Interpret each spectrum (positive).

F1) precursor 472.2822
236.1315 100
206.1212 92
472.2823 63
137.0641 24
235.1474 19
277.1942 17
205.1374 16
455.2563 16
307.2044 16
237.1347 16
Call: Ion formula probably C26H38N3O5+. Estimated probability 0.64. Elutes at 3.4 min.
Assigned peaks: m/z 307.2044 C17H27N2O3+; m/z 455.2563 C26H35N2O5+ (NH3 lost); m/z 472.2823 precursor
Chance of each structure for C26H37N3O5 [M+H]+: COc1cc(CCC(=O)NCCCN(CCCCN)C(=O)CCc2ccc(O)cc2)ccc1O (in silico) (0.07); COc1cc(CCC(=O)NCCCCNCCCNC(=O)CCc2ccc(O)cc2)ccc1O (in silico) (0.03); something else (0.90)

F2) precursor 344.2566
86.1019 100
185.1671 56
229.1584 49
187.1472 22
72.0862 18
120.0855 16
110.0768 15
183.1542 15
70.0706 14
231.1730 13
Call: Ion formula probably C17H34N3O4+. This scan alone may not settle the call. Some main peaks are unassigned, so the spectrum may be mixed. Elutes at 3.5 min.

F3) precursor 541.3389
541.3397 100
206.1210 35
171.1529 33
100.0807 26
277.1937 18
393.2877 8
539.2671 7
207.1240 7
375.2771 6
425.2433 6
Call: Ion formula probably C30H45N4O5+. This scan alone may not settle the call. Elutes at 3.5 min.

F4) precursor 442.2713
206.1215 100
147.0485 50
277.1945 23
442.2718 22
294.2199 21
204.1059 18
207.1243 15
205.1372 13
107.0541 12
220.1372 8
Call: Composition C25H36N3O4+; not identified further. This scan alone may not settle the call. Some main peaks are unassigned, so the spectrum may be mixed. Elutes at 3.5 min.

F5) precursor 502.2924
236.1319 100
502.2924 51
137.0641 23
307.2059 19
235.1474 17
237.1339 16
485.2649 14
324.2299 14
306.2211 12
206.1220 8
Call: Ion formula probably C27H40N3O6+. Estimated probability 0.60. Elutes at 3.5 min.
Assigned peaks: m/z 324.2299 C17H30N3O3+; m/z 485.2649 C27H37N2O6+ (NH3 lost); m/z 502.2924 precursor
Chance of each structure for C27H39N3O6 [M+H]+: COc1cc(CCC(=O)NCCCN(CCCCN)C(=O)CCc2ccc(O)c(OC)c2)ccc1O (in silico) (0.09); COc1cc(CCC(=O)NCCCCNCCCNC(=O)CCc2ccc(O)c(OC)c2)ccc1O (in silico) (0.04); something else (0.87)

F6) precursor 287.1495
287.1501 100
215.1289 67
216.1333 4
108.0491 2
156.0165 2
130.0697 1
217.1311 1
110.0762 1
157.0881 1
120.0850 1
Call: Likely formula C12H24O6 ([M+Na]+, ion C12H24NaO6+). Class: Carboxylic acids and derivatives. This scan alone may not settle the call. Estimated probability 0.83. Elutes at 3.6 min.
Assigned peaks: m/z 215.1289 C11H19O4+ (CH5NaO2 lost); m/z 287.1501 precursor
Chance of each structure for C12H24O6 [M+Na]+: 3-[2-[2-(2-propoxyethoxy)ethoxy]ethoxy]propanoic acid, CCCOCCOCCOCCOCCC(=O)O (0.39); something else (0.61)

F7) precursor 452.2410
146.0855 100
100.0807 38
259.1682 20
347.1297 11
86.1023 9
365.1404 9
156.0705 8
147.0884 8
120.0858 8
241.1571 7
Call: Likely formula C22H33N3O7 ([M+H]+, ion C22H34N3O7+). Class: Carboxylic acids and derivatives. This scan alone may not settle the call. Estimated probability 0.84. Elutes at 3.6 min.
Assigned peaks: m/z 241.1571 C12H21N2O3+; m/z 259.1682 C12H23N2O4+

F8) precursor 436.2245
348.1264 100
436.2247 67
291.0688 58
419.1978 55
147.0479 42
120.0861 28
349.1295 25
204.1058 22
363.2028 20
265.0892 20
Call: Likely formula C25H29N3O4 ([M+H]+, ion C25H30N3O4+). Estimated probability 0.85. Elutes at 3.6 min.
Assigned peaks: m/z 265.0892 C17H13O3+; m/z 291.0688 C18H11O4+; m/z 348.1264 C21H18NO4+ (C4H12N2 lost); m/z 419.1978 C25H27N2O4+ (NH3 lost); m/z 436.2247 precursor
Chance of each structure for C25H29N3O4 [M+H]+: Cadabicine, O=C1C=Cc2ccc(O)c(c2)Oc2ccc(cc2)C=CC(=O)NCCCNCCCCN1 (0.18); O=C1C=Cc2ccc(cc2)Oc2cc(ccc2O)C=CC(=O)NCCCNCCCCN1 (in silico) (0.08); something else (0.74)

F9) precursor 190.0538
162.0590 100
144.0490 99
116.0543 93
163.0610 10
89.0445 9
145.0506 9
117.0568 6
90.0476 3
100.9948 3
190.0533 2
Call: Likely metal adduct ion. Estimated probability 0.68. Elutes at 3.6 min.

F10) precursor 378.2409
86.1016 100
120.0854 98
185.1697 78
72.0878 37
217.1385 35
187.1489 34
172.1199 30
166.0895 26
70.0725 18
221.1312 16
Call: Ion formula probably C20H32N3O4+. Some main peaks are unassigned, so the spectrum may be mixed. Elutes at 3.6 min.

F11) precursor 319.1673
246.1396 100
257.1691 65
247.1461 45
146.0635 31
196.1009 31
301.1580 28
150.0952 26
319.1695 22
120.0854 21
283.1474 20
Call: Ion formula probably C17H23N2O4+. This scan alone may not settle the call. Some main peaks are unassigned, so the spectrum may be mixed. Elutes at 3.7 min.

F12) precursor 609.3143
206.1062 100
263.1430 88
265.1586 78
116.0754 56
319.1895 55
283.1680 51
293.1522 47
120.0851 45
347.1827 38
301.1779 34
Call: Likely formula C29H44N4O10 ([M+H]+, ion C29H45N4O10+). Class: Carboxylic acids and derivatives. Estimated probability 0.90. Elutes at 3.7 min.
Assigned peaks: m/z 283.1680 C14H23N2O4+; m/z 293.1522 C15H21N2O4+; m/z 301.1779 C14H25N2O5+; m/z 347.1827 C15H27N2O7+

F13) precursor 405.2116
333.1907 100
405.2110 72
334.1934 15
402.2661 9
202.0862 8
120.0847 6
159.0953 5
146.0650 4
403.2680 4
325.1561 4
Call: Likely formula C17H34O9 ([M+Na]+, ion C17H34NaO9+). Estimated probability 0.83. Elutes at 3.7 min.
Chance of each structure for C17H34O9 [M+Na]+: CCOCCOCCOCCOCCOCCOCCOCCC(=O)O (0.24); something else (0.76)

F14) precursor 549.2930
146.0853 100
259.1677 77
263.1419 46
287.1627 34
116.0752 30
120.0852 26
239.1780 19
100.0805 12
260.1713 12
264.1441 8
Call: Ion formula probably C27H41N4O8+. Estimated probability 0.63. Elutes at 3.8 min.
Assigned peaks: m/z 239.1780 C13H23N2O2+; m/z 259.1677 C12H23N2O4+; m/z 263.1419 C14H19N2O3+; m/z 287.1627 C13H23N2O5+

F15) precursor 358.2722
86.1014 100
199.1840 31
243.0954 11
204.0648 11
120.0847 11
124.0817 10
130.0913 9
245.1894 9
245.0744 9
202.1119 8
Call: Ion formula probably C18H36N3O4+. This scan alone may not settle the call. Some main peaks are unassigned, so the spectrum may be mixed. Elutes at 3.8 min.

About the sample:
Sample origin: Mus musculus
Acquired on: impact
Material: feces
Health: Chagas disease (infected)
Infection phase: post
Method: LC-MS C18 positive ESI, maXis Impact
Extract: 50% methanol
Treatment: Trypanosoma cruzi infection (CL+Luc)
Latitude and longitude as deposited: 32.84 N, 117.26 W
Time: day 49 post-infection
Tags: Chagas, fecal, Trypanosoma cruzi
